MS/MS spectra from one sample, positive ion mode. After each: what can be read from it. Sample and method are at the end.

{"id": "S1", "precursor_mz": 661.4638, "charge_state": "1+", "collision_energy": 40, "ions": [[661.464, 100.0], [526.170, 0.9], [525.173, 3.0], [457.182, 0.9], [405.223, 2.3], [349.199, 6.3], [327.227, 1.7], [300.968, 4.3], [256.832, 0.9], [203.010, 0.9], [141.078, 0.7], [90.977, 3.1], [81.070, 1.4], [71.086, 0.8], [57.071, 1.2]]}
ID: Likely formula C37H66O8 ([M+Na]+, ion C37H66NaO8+). RT = 10.6 min

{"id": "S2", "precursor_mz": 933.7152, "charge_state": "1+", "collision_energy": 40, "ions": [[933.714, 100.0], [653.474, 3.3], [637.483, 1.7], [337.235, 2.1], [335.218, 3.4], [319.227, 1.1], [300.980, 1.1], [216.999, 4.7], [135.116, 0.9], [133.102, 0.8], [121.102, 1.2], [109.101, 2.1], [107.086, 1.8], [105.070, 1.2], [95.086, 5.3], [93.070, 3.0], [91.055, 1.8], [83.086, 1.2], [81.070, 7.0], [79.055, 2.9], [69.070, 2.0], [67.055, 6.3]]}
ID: Ion formula probably C57H98NaO8+. RT = 10.6 min.
Peak assignments: 67.055: C5H7+; 69.070: C5H9+; 79.055: C6H7+; 81.070: C6H9+; 83.086: C6H11+; 91.055: C7H7+; 93.070: C7H9+; 95.086: C7H11+; 105.070: C8H9+; 107.086: C8H11+; 109.101: C8H13+; 121.102: C9H13+; 133.102: C10H13+; 135.116: C10H15+; 216.999: C7H5O8+; 337.235: C18H34NaO4+; 933.714: precursor

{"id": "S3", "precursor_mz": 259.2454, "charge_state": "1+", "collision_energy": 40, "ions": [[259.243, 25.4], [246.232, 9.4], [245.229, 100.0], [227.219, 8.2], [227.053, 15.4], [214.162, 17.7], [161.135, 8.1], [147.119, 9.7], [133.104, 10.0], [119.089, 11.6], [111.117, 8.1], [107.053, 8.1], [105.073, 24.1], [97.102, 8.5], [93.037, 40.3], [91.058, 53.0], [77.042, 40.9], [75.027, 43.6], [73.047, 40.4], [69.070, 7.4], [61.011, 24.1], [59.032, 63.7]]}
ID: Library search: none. No confident formula. RT = 10.6 min

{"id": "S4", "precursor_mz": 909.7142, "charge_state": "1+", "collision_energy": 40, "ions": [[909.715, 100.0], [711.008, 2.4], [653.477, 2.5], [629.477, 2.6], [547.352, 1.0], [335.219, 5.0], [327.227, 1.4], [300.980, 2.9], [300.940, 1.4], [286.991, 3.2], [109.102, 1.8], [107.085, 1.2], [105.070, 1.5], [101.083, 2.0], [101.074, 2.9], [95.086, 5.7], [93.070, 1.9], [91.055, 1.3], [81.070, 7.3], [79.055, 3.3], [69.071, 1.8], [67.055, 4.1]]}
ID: Ion formula probably C55H98NaO8+. RT = 10.6 min.
Peak assignments: 67.055: C5H7+; 69.071: C5H9+; 79.055: C6H7+; 81.070: C6H9+; 91.055: C7H7+; 93.070: C7H9+; 95.086: C7H11+; 105.070: C8H9+; 107.085: C8H11+; 109.102: C8H13+; 335.219: C18H32NaO4+; 653.477: C39H66NaO6+; 909.715: precursor

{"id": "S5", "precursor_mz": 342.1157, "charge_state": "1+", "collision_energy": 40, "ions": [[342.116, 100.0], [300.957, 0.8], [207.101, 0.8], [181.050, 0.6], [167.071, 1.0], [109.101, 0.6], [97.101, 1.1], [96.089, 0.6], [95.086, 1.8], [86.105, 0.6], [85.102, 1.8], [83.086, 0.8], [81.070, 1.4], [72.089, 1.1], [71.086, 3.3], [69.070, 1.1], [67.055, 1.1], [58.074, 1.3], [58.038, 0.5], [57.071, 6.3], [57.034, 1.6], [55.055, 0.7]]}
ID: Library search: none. Ranked ion formulas (unconfirmed): C13H21NNaO8+, score 0.53; C19H20NO3S+, score 0.36. Top candidate: [M+Na]+ of C13H21NO8. If C13H21NNaO8+: assigned ions: 207.101 C12H15O3+, 181.050 C9H9O4+, 167.071 C9H11O3+, 109.101 C8H13+, 97.101 C7H13+, 95.086 C7H11+, 85.102 C6H13+, 83.086 C6H11+, 81.070 C6H9+, 71.086 C5H11+, 69.070 C5H9+, 67.055 C5H7+, 57.071 C4H9+, 57.034 C3H5O+, 55.055 C4H7+. RT = 10.6 min

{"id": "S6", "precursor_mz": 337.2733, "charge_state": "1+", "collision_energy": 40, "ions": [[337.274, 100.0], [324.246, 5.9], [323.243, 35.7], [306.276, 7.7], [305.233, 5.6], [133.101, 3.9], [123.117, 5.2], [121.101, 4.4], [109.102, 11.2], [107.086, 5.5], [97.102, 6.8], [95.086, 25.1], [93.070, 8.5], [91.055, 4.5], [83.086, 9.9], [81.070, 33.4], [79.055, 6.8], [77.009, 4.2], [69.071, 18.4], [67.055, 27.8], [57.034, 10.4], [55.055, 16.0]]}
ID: The ion is C21H37O3+. RT = 10.6 min.
Peak assignments: 55.055: C4H7+; 57.034: C3H5O+; 67.055: C5H7+; 69.071: C5H9+; 79.055: C6H7+; 81.070: C6H9+; 83.086: C6H11+; 91.055: C7H7+; 93.070: C7H9+; 95.086: C7H11+; 97.102: C7H13+; 107.086: C8H11+; 109.102: C8H13+; 121.101: C9H13+; 123.117: C9H15+; 133.101: C10H13+; 337.274: precursor

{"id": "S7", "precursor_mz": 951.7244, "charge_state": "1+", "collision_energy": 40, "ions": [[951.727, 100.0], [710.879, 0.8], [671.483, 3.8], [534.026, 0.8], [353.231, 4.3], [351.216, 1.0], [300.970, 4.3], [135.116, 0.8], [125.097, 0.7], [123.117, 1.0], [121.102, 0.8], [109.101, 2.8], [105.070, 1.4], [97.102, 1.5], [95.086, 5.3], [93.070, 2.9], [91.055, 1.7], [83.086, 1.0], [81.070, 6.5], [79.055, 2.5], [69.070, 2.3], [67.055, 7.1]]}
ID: Ion formula probably C57H100NaO9+. RT = 10.6 min.
Peak assignments: 67.055: C5H7+; 69.070: C5H9+; 79.055: C6H7+; 81.070: C6H9+; 83.086: C6H11+; 91.055: C7H7+; 93.070: C7H9+; 95.086: C7H11+; 97.102: C7H13+; 105.070: C8H9+; 109.101: C8H13+; 121.102: C9H13+; 123.117: C9H15+; 125.097: C8H13O+; 135.116: C10H15+; 351.216: C18H32NaO5+; 353.231: C18H34NaO5+; 951.727: precursor

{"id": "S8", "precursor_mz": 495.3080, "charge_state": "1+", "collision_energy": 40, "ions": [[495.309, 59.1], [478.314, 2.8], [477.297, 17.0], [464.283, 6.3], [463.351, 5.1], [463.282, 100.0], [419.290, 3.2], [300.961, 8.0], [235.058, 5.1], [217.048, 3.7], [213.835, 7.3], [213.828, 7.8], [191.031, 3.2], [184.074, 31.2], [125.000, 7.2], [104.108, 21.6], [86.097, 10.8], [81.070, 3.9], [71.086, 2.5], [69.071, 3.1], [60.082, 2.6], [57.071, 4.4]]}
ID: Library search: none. Ranked ion formulas (unconfirmed): C26H43N2O7+, score 0.14. Neutral losses: CH4O to 463.282. By mass alone: 104.108 C5H14NO+, 86.097 C5H12N+. RT = 10.6 min

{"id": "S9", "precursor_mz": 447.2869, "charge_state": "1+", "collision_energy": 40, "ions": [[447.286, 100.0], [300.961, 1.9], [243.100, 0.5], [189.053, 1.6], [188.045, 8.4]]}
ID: Likely formula C28H40O3 ([M+Na]+, ion C28H40NaO3+). Class: Prenol lipids. This scan alone may not settle the call. RT = 10.6 min.
Structure candidates for C28H40O3 [M+Na]+, most likely first: COC1=CC(=O)C(C)=C(CC=C(C)CCC=C(C)CCC=C(C)CCC=C(C)C)C1=O, p=0.19; none of these, p=0.81
Peak assignments: 188.045: C9H9NaO3+•; 189.053: C9H10NaO3+; 243.100: C13H16NaO3+; 447.286: precursor

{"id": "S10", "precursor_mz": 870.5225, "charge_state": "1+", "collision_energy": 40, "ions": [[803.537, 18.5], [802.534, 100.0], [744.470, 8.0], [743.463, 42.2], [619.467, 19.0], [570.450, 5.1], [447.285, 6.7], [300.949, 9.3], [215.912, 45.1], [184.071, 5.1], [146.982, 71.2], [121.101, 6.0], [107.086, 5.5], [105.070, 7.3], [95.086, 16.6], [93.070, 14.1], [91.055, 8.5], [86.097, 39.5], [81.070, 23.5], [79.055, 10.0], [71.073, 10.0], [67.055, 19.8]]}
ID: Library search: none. No confident formula. By mass alone: 121.101 C9H13+, 107.086 C8H11+, 105.070 C8H9+, 95.086 C7H11+, 93.070 C7H9+, 91.055 C7H7+, 86.097 C5H12N+, 81.070 C6H9+, 79.055 C6H7+, 67.055 C5H7+. RT = 10.6 min

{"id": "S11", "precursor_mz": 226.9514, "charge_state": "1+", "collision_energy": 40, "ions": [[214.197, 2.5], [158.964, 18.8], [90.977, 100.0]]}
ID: Reads as salt cluster ion (C3HO4F3Na3+). This scan alone may not settle the call. RT = 10.6 min

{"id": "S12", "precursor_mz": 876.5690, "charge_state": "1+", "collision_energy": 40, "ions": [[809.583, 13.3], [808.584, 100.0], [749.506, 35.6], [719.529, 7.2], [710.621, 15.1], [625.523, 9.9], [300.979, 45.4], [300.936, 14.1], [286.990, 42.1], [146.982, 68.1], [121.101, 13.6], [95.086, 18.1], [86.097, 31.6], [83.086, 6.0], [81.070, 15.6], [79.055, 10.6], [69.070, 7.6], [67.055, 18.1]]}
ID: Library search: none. No confident formula. By mass alone: 121.101 C9H13+, 95.086 C7H11+, 86.097 C5H12N+, 81.070 C6H9+, 79.055 C6H7+, 69.070 C5H9+, 67.055 C5H7+. RT = 10.6 min

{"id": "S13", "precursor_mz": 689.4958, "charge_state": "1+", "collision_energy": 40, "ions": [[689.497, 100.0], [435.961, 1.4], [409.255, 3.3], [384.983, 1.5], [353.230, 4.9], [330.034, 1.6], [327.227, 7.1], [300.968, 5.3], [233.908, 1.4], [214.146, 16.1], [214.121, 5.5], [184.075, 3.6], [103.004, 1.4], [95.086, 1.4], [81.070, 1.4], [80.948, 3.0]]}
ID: Ion formula probably C39H70NaO8+. This scan alone may not settle the call. RT = 10.6 min

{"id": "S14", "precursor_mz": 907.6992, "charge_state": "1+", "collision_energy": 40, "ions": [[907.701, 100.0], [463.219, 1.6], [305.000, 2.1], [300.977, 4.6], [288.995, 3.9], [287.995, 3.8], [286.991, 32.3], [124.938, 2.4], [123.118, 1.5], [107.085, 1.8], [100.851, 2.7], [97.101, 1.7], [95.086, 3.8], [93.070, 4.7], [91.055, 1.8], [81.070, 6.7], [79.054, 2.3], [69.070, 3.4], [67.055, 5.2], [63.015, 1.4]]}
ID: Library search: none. No confident formula. By mass alone: 107.085 C8H11+, 97.101 C7H13+, 95.086 C7H11+, 93.070 C7H9+, 91.055 C7H7+, 81.070 C6H9+, 79.054 C6H7+, 69.070 C5H9+, 67.055 C5H7+. RT = 10.6 min

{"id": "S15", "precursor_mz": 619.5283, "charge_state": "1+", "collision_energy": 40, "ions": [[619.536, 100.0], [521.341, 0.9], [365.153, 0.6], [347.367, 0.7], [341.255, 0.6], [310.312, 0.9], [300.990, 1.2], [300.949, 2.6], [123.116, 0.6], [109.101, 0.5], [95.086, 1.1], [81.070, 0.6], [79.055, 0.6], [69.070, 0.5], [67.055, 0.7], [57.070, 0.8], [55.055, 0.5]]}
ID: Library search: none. No confident formula. By mass alone: 109.101 C8H13+, 95.086 C7H11+, 81.070 C6H9+, 79.055 C6H7+, 69.070 C5H9+, 67.055 C5H7+, 57.070 C4H9+, 55.055 C4H7+. RT = 10.6 min

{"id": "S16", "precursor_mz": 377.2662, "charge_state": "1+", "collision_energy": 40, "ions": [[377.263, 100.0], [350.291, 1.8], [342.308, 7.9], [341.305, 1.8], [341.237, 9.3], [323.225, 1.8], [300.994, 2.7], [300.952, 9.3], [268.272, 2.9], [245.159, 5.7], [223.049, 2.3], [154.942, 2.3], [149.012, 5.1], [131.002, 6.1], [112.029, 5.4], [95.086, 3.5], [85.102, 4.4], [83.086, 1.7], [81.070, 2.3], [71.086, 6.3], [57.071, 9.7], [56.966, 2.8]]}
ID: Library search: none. No confident formula. By mass alone: 95.086 C7H11+, 85.102 C6H13+, 83.086 C6H11+, 81.070 C6H9+, 71.086 C5H11+, 57.071 C4H9+. RT = 10.6 min

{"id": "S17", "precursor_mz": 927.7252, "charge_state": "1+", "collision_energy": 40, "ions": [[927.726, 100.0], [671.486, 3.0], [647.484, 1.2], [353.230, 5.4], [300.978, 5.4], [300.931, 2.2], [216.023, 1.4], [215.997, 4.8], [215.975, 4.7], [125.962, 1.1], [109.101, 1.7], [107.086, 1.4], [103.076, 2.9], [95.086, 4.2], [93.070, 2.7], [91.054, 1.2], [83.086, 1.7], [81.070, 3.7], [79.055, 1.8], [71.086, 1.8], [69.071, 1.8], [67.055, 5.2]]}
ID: Ion formula probably C55H100NaO9+. RT = 10.6 min.
Peak assignments: 67.055: C5H7+; 69.071: C5H9+; 71.086: C5H11+; 79.055: C6H7+; 81.070: C6H9+; 83.086: C6H11+; 91.054: C7H7+; 93.070: C7H9+; 95.086: C7H11+; 103.076: C5H11O2+; 107.086: C8H11+; 109.101: C8H13+; 353.230: C18H34NaO5+; 671.486: C39H68NaO7+; 927.726: precursor

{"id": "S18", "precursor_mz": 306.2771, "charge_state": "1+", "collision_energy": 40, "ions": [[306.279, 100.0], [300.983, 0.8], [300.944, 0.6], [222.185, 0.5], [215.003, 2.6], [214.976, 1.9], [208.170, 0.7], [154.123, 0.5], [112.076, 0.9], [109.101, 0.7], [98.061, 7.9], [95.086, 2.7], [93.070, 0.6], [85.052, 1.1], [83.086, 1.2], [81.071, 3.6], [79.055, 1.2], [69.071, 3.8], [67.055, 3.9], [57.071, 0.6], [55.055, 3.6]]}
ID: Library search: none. Ranked ion formulas (unconfirmed): C18H37NNaO+, score 0.10. By mass alone: 98.061 C5H8NO+, 95.086 C7H11+, 93.070 C7H9+, 83.086 C6H11+, 81.071 C6H9+, 79.055 C6H7+, 69.071 C5H9+, 67.055 C5H7+, 57.071 C4H9+, 55.055 C4H7+. RT = 10.6 min

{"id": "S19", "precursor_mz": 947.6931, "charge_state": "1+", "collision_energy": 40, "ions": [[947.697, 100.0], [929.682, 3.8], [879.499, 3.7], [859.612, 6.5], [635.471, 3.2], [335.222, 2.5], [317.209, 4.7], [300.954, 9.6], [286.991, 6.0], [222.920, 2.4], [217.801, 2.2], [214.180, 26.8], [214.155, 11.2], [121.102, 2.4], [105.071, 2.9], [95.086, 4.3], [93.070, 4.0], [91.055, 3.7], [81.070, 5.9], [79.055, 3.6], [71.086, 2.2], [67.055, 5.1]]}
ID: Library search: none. No confident formula. By mass alone: 121.102 C9H13+, 105.071 C8H9+, 95.086 C7H11+, 93.070 C7H9+, 91.055 C7H7+, 81.070 C6H9+, 79.055 C6H7+, 71.086 C5H11+, 67.055 C5H7+. RT = 10.6 min

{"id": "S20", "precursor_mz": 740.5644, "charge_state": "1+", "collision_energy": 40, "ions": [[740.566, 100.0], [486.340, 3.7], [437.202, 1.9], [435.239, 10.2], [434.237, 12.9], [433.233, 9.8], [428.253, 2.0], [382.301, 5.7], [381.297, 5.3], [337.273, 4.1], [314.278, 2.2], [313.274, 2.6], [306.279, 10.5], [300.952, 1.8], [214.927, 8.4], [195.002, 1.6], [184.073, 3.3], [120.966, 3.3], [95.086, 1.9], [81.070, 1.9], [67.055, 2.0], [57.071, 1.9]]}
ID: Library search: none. No confident formula. By mass alone: 95.086 C7H11+, 81.070 C6H9+, 67.055 C5H7+, 57.071 C4H9+. The spectrum may be mixed. RT = 10.6 min

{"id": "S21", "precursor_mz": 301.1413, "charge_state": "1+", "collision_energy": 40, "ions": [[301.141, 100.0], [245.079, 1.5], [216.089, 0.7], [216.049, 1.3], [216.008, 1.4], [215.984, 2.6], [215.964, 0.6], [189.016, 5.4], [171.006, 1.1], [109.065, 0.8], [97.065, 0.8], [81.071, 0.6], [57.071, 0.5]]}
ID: Likely formula C16H22O4 ([M+Na]+, ion C16H22NaO4+). RT = 10.7 min.
Structure candidates for C16H22O4 [M+Na]+, most likely first: Dibutyl phthalate, CCCCOC(=O)c1ccccc1C(=O)OCCCC, p=0.25; Diisobutyl phthalate, CC(C)COC(=O)c1ccccc1C(=O)OCC(C)C, p=0.17; di-sec-butyl phthalate, CCC(C)OC(=O)c1ccccc1C(=O)OC(C)CC, p=0.04; none of these, p=0.54
Peak assignments: 57.071: C4H9+; 81.071: C6H9+; 97.065: C6H9O+; 109.065: C7H9O+; 189.016: C8H6NaO4+; 245.079: C12H14NaO4+ (C4H8 lost); 301.141: precursor

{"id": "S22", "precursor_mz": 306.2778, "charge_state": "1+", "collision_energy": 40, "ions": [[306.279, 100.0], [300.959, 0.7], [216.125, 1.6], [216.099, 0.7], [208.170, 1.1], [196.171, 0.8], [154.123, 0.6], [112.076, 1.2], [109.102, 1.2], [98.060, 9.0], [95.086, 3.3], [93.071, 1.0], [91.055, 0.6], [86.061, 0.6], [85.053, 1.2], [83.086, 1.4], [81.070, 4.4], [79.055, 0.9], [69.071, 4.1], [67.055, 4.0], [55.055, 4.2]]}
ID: Likely formula C20H35NO ([M+H]+, ion C20H36NO+). RT = 10.7 min.
Structure candidates for C20H35NO [M+H]+, most likely first: 2-[(8Z,11Z)-heptadeca-8,11-dienyl]-4,5-dihydro-1,3-oxazole, CCCCCC=CCC=CCCCCCCCC1=NCCO1, p=0.30; none of these, p=0.70
Peak assignments: 55.055: C4H7+; 67.055: C5H7+; 69.071: C5H9+; 79.055: C6H7+; 81.070: C6H9+; 83.086: C6H11+; 86.061: C4H8NO+; 91.055: C7H7+; 93.071: C7H9+; 95.086: C7H11+; 98.060: C5H8NO+; 109.102: C8H13+; 112.076: C6H10NO+; 154.123: C9H16NO+; 196.171: C12H22NO+; 208.170: C13H22NO+ (C7H14 lost); 306.279: precursor

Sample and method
Sample origin: Triticum aestivum
Acquired on: Thermo Q Exactive HF-X Orbitrap
Method: positive polarity, C18
Extract: 80% methanol
Strain: Zhoumai 22
Material: grain
This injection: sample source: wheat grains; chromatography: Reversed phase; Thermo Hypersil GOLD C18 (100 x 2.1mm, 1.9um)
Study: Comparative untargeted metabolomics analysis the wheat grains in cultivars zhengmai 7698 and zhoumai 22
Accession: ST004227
